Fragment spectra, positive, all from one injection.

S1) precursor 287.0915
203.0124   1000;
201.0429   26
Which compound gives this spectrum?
Best ion formula, uncertain: C16H15O5+. This scan alone may not settle the call. Confidence 0.83. It comes off at 75.6 min. CE 35.
Ranked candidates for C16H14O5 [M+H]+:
0.19 Oxypeucedanin, CC1(C)OC1COc1c2ccoc2cc2oc(=O)ccc12
0.03 Pabulenol, C=C(C)C(O)COc1c2ccoc2cc2oc(=O)ccc12
0.78 none of these

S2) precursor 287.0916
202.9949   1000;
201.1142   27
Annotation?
Best ion formula, uncertain: C16H15O5+. This scan alone may not settle the call. Some main peaks are unassigned, so the spectrum may be mixed. It comes off at 75.6 min. CE 35.

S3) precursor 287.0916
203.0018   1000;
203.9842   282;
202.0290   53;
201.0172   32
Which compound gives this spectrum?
Best ion formula, uncertain: C16H15O5+. This scan alone may not settle the call. Some main peaks are unassigned, so the spectrum may be mixed. It comes off at 75.6 min. CE 35.

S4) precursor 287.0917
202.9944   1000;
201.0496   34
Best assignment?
Best ion formula, uncertain: C16H15O5+. This scan alone may not settle the call. Some main peaks are unassigned, so the spectrum may be mixed. It comes off at 75.6 min. CE 35.

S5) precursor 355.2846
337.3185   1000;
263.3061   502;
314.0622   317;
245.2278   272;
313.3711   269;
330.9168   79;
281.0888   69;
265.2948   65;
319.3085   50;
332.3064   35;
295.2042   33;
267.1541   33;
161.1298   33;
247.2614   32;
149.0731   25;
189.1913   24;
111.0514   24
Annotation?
Best ion formula, uncertain: C21H39O4+. Some main peaks are unassigned, so the spectrum may be mixed. It comes off at 75.7 min. CE 35.

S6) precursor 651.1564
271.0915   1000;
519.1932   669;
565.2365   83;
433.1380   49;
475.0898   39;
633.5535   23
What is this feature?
Ranked ion formulas (unconfirmed): C21H37N2O17P2+ (78% of fragment height). The first would be C21H36N2O17P2 as [M+H]+. It comes off at 76.4 min. CE 35.

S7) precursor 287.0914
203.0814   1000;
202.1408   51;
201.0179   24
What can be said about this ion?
Best ion formula, uncertain: C16H15O5+. This scan alone may not settle the call. Some main peaks are unassigned, so the spectrum may be mixed. It comes off at 76.5 min. CE 35.

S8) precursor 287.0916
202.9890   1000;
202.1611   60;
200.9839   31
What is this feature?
Best ion formula, uncertain: C16H15O5+. This scan alone may not settle the call. Some main peaks are unassigned, so the spectrum may be mixed. It comes off at 76.6 min. CE 35.

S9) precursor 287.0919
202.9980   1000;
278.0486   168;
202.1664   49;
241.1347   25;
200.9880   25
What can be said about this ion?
Ranked ion formulas (unconfirmed): C16H15O5+ (43% of fragment height). The first would be C16H14O5 as [M+H]+. It comes off at 76.9 min. CE 35.

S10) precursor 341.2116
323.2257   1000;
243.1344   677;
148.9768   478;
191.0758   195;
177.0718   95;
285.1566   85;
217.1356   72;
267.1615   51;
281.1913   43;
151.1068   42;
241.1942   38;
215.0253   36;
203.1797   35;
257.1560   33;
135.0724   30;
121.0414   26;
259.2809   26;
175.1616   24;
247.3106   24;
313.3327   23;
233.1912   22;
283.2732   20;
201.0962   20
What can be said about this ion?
Best ion formula, uncertain: C22H29O3+. This scan alone may not settle the call. Some main peaks are unassigned, so the spectrum may be mixed. It comes off at 78.0 min. CE 35.

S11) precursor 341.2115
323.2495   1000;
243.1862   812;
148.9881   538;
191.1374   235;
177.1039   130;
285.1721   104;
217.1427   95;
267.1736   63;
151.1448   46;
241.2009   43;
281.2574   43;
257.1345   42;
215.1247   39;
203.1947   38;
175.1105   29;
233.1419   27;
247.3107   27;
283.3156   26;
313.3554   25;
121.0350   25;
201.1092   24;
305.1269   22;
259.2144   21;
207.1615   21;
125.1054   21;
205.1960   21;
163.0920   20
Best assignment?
Best ion formula, uncertain: C22H29O3+. This scan alone may not settle the call. Some main peaks are unassigned, so the spectrum may be mixed. It comes off at 78.0 min. CE 35.

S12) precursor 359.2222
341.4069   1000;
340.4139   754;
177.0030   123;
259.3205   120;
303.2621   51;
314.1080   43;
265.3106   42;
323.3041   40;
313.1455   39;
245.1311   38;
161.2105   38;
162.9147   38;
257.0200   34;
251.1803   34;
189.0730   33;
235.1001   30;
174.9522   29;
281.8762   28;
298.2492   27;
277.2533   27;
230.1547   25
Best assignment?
Best ion formula, uncertain: C22H31O4+. This ion alone may not settle the call. Some main peaks are unassigned, so the spectrum may be mixed. It comes off at 78.0 min. CE 35.

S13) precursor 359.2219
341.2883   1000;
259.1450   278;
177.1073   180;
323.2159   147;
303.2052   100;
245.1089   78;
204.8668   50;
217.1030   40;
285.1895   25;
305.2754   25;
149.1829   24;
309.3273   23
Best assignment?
Best ion formula, uncertain: C22H31O4+. This ion alone may not settle the call. Some main peaks are unassigned, so the spectrum may be mixed. It comes off at 78.1 min. CE 35.

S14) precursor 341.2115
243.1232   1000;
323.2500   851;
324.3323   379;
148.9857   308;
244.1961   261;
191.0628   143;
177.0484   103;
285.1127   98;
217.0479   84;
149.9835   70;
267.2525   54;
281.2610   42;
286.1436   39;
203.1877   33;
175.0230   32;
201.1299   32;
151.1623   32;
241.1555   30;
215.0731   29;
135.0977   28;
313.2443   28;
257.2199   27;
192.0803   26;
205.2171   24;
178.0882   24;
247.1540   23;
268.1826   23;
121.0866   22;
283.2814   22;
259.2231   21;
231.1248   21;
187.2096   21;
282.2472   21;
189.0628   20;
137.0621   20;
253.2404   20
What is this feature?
Best ion formula, uncertain: C22H29O3+. This scan alone may not settle the call. Some main peaks are unassigned, so the spectrum may be mixed. It comes off at 78.1 min. CE 35.

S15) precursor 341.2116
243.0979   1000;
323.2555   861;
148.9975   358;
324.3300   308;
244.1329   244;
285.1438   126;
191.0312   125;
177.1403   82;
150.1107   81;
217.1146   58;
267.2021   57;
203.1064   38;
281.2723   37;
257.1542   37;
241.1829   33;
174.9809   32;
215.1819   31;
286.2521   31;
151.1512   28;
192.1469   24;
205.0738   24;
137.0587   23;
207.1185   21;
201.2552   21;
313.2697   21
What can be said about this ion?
Best ion formula, uncertain: C22H29O3+. This scan alone may not settle the call. Some main peaks are unassigned, so the spectrum may be mixed. It comes off at 78.1 min. CE 35.

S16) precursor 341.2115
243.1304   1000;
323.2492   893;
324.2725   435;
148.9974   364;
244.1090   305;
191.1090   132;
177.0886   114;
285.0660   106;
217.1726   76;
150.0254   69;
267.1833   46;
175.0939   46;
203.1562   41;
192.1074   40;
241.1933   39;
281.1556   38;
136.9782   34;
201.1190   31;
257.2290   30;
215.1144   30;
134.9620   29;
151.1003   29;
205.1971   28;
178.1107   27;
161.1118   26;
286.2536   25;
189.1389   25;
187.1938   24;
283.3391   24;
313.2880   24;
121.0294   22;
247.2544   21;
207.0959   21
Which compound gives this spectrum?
Best ion formula, uncertain: C22H29O3+. This scan alone may not settle the call. Some main peaks are unassigned, so the spectrum may be mixed. It comes off at 78.2 min. CE 35.

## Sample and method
Listed for the study as a whole: Petroselinum crispum, blank sample
Mass spectrometer: LTQ-FT (Thermo Fisher Scientific)
This injection: cultivar: Paramount; organism: Petroselinum crispum; tissue: shoot; treatment: cultivation shelf grown, 15N labeled
Dataset: LC-MS analysis of parsley
